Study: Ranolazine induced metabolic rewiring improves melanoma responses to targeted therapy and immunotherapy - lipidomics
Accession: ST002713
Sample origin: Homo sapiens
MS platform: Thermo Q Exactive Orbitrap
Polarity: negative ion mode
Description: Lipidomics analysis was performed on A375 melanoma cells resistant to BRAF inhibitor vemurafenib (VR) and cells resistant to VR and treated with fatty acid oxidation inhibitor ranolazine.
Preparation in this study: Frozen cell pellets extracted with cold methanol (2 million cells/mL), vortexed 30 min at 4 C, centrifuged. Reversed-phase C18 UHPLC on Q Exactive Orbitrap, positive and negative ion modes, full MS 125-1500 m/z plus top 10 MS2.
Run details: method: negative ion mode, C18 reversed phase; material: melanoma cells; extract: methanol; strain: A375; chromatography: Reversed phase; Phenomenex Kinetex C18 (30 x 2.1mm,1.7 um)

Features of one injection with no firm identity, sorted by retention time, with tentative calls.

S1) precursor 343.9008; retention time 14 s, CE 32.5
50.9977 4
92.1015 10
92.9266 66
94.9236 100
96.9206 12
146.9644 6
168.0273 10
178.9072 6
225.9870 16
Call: Likely inorganic or metal-containing ion.

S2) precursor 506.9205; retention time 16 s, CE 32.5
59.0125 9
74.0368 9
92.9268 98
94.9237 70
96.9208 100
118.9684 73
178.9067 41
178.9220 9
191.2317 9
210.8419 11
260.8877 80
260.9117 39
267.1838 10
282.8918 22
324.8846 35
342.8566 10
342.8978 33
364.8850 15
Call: Likely inorganic or metal-containing ion. The spectrum may be mixed.

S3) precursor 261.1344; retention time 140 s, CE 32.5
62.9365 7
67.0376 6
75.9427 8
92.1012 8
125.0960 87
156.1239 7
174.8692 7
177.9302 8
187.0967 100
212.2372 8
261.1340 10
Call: The ion is C12H21O6-. This scan alone may not settle the call.
Assigned peaks: 261.1340 precursor; 187.0967 C9H15O4- (loss of C3H6O2); 125.0960 C8H13O-

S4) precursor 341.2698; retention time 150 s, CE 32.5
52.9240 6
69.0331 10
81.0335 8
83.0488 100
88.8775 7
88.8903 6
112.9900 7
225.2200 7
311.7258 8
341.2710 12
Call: Tentative composition C20H37O4-.

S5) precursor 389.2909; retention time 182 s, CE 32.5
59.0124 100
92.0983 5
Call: Tentative composition C21H41O6-. The spectrum may be mixed.

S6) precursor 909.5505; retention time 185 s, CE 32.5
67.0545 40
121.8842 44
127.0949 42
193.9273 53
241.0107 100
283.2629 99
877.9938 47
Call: Probably PI 40:6, C49H83O13P, as [M-H]-.
Assigned peaks: 283.2629 C18H35O2-; 241.0107 C6H10O8P-; 67.0545 C5H7-

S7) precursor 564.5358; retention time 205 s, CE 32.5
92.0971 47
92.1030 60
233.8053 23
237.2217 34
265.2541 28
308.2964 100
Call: Probably Cer 36:1;O2, C36H71NO3, as [M-H]-.
Assigned peaks: 308.2964 C20H38NO-; 265.2541 C18H33O-; 237.2217 C16H29O-

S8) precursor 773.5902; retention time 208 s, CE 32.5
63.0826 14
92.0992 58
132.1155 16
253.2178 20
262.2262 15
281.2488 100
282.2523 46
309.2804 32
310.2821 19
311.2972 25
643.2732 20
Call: The ion is C43H83NO8P-. The selected precursor is its M+1 isotope peak.

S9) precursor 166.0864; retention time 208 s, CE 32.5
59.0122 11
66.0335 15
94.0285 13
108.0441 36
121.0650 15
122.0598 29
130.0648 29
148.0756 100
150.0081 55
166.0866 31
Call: Precursor loses H2O to 148.0756, 2 H2O to 130.0648, CH3NO to 121.0650. Formula: undetermined. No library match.

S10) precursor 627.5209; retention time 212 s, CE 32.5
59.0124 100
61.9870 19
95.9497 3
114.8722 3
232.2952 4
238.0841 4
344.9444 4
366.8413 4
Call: Tentative composition C37H71O7-.

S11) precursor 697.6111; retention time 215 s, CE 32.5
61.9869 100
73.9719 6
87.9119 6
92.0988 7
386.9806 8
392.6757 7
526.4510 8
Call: Likely inorganic or metal-containing ion.

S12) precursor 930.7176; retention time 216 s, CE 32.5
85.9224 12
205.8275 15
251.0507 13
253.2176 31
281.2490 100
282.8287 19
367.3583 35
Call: Tentative composition C52H101NO10P-. Likely class: Glycerophospholipids.
Assigned peaks: 367.3583 C24H47O2-; 281.2490 C18H33O2-; 253.2176 C16H29O2-

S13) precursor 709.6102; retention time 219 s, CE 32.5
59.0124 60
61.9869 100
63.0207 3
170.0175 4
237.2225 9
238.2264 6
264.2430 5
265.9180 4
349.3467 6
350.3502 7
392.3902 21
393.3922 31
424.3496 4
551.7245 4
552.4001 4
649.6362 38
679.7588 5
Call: Tentative composition C42H81N2O6-. The spectrum may be mixed.
